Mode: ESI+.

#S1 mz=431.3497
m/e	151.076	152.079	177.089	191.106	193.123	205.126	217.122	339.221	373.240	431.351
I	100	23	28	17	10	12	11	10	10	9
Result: Tentative composition C28H47O3+. Confidence 0.82. tR 637 s.
Assigned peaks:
- 151.076 C9H11O2+
- 191.106 C12H15O2+
- 193.123 C12H17O2+
- 217.122 C14H17O2+
- 431.351 C28H47O3+ (precursor)

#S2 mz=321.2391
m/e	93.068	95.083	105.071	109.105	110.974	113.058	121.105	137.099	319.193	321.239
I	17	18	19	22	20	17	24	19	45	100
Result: Composition C18H34NaO3+; not identified further. Another ion of the same compound would help confirm this. Some main peaks are unassigned, so the spectrum may be mixed. tR 650 s.

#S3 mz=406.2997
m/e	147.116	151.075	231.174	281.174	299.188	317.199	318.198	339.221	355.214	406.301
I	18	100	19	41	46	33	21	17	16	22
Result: Not annotated. tR 643 s.

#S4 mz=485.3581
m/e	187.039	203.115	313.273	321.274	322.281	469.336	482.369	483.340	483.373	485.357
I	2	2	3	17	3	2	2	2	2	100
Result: Not annotated. tR 586 s.

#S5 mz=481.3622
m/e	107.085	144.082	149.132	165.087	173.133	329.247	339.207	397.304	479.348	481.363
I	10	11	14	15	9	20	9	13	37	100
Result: Fragments with one fitting formula: 173.133 C13H17+, 149.132 C11H17+, 107.085 C8H11+. tR 615 s.

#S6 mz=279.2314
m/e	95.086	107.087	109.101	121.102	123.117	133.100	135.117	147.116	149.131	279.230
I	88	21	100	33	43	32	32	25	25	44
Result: Tentatively the lipid FA 18:3 (C18H30O2, [M+H]+). Confidence 0.51. tR 622 s.
Assigned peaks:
- 95.086 C7H11+
- 109.101 C8H13+
- 123.117 C9H15+
- 133.100 C10H13+
- 135.117 C10H15+
- 147.116 C11H15+
- 279.230 C18H31O2+ (precursor)

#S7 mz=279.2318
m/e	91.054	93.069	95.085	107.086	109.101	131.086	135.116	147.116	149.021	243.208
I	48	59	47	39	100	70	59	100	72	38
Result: Composition C18H31O2+; not identified further. tR 567 s.

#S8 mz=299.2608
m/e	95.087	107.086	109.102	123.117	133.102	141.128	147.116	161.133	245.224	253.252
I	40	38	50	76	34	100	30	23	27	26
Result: Not annotated. tR 593 s.

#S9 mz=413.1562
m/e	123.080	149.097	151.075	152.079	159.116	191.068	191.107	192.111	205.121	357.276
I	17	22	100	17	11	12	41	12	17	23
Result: Tentative composition C21H26NaO7+. Confidence 0.87. tR 568 s.
Assigned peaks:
- 123.080 C8H11O+
- 149.097 C10H13O+
- 151.075 C9H11O2+
- 191.068 C9H12NaO3+
- 191.107 C12H15O2+
- 205.121 C11H18NaO2+

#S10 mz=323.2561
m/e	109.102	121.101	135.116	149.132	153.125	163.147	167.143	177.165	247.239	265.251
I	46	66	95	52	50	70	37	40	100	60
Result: Tentative composition C18H36NaO3+. Confidence 0.75. tR 575 s.
Possible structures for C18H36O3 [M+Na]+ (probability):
- 18-hydroxyoctadecanoic acid, O=C(O)CCCCCCCCCCCCCCCCCO, p=24%
- 10(S)-Hydroxyoctadecanoic acid, CCCCCCCCC(O)CCCCCCCCC(=O)O, p=11%
- 9-hydroxy-octadecanoate, CCCCCCCCCC(O)CCCCCCCC(=O)O, p=4%
- 11-Hydroxystearic acid, CCCCCCCC(O)CCCCCCCCCC(=O)O, p=4%
- something else, p=57%
Assigned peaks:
- 109.102 C8H13+
- 121.101 C9H13+
- 135.116 C10H15+
- 149.132 C11H17+
- 153.125 C8H18NaO+
- 163.147 C12H19+
- 167.143 C11H19O+
- 177.165 C13H21+

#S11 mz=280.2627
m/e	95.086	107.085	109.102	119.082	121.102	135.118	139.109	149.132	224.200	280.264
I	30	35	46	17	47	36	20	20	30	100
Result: Composition C18H34NO+; not identified further. tR 631 s.

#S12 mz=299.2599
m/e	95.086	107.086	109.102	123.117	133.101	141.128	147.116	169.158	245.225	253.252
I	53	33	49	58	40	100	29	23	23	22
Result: Fragments with one fitting formula: 141.128 C9H17O+, 123.117 C9H15+, 109.102 C8H13+, 95.086 C7H11+. tR 592 s.

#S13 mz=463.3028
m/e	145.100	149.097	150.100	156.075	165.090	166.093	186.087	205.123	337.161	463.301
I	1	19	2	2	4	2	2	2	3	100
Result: Fragments with one fitting formula: 149.097 C10H13O+. tR 570 s.

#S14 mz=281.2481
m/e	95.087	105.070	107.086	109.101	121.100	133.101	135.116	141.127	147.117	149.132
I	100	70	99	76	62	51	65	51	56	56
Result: Tentative composition C18H33O2+. Confidence 0.76. tR 594 s.
Assigned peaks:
- 105.070 C8H9+
- 107.086 C8H11+
- 109.101 C8H13+
- 121.100 C9H13+
- 133.101 C10H13+
- 135.116 C10H15+
- 141.127 C9H17O+
- 147.117 C11H15+
- 149.132 C11H17+

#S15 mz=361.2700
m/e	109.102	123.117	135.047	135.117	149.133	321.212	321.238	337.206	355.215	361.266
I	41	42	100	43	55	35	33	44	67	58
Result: Fragments with one fitting formula: 149.133 C11H17+, 135.117 C10H15+, 123.117 C9H15+, 109.102 C8H13+. tR 600 s.

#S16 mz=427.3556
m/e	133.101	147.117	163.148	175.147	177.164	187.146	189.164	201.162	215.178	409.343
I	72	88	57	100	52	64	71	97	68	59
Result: Composition C29H47O2+; not identified further. tR 638 s.

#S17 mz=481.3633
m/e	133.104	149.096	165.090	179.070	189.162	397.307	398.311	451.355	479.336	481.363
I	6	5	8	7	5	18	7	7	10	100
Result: Neutral losses: CH2O to 451.355. tR 622 s.

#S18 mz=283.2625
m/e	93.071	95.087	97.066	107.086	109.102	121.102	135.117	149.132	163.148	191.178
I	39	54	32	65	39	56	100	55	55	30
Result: Likely formula C18H34O2 ([M+H]+, ion C18H35O2+). Class: Fatty Acyls. Confidence 0.85. tR 601 s.
Assigned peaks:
- 107.086 C8H11+
- 109.102 C8H13+
- 121.102 C9H13+
- 135.117 C10H15+
- 149.132 C11H17+

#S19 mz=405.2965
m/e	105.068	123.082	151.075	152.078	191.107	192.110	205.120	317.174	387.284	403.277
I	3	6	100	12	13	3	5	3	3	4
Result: Candidate ion formulas, none certain: C25H41O4+ (40% of fragment height); C20H41N2O6+ (48% of fragment height). tR 621 s.

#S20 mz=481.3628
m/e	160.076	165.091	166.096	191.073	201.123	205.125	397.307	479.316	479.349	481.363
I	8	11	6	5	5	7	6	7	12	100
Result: Candidate ion formulas, none certain: C27H49N2O5+ (54% of fragment height). tR 616 s.

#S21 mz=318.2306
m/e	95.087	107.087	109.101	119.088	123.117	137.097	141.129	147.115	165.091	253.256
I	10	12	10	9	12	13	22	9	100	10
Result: Fragments with one fitting formula: 123.117 C9H15+, 109.101 C8H13+. tR 598 s.

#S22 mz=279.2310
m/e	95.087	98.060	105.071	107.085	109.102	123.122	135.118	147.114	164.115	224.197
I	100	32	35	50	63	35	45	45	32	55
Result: Fragments with one fitting formula: 107.085 C8H11+. tR 628 s.

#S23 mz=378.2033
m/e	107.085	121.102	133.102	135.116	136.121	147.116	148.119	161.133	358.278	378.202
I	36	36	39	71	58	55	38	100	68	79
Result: Composition C22H29NNaO3+; not identified further. Another ion of the same compound would help confirm this. tR 561 s.

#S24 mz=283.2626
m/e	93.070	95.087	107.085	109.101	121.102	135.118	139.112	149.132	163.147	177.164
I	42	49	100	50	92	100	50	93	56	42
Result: Composition C18H35O2+; not identified further. A better scan would help confirm this. tR 615 s.

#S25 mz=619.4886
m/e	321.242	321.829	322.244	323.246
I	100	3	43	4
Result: Tentative composition C36H68NaO6+. Confidence 0.82. tR 595 s.
Assigned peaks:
- 321.242 C20H33O3+

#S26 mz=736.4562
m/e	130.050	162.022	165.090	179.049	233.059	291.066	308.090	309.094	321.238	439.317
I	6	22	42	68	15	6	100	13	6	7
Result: Likely formula C39H65N3O8S ([M+H]+, ion C39H66N3O8S+). Confidence 0.88. tR 649 s.
Assigned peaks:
- 130.050 C5H8NO3+
- 162.022 C5H8NO3S+
- 439.317 C24H43N2O5+

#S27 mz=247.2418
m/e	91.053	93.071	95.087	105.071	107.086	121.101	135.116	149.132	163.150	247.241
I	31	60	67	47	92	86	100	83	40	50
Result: Fragments with one fitting formula: 149.132 C11H17+, 135.116 C10H15+, 121.101 C9H13+. tR 576 s.

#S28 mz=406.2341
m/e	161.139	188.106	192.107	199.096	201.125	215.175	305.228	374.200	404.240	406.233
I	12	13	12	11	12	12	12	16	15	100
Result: Composition C24H33NNaO3+; not identified further. Another ion of the same compound would help confirm this. tR 608 s.

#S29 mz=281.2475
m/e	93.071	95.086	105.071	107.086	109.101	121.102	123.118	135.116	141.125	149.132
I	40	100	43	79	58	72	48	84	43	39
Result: Tentative composition C18H33O2+. Confidence 0.76. tR 592 s.
Assigned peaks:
- 95.086 C7H11+
- 107.086 C8H11+
- 109.101 C8H13+
- 135.116 C10H15+
- 149.132 C11H17+

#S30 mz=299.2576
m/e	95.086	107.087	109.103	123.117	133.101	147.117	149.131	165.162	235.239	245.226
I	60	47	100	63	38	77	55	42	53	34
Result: Composition C18H35O3+; not identified further. A better scan would help confirm this. tR 586 s.

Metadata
Sample origin: Homo sapiens
Acquired on: maXis
Preparation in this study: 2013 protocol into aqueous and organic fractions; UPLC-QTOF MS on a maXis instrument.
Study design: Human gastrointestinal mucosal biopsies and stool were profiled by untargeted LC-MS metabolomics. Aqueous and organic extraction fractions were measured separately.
Method: aqueous extract, maXis
Material: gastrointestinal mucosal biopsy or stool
Title: Human dataset
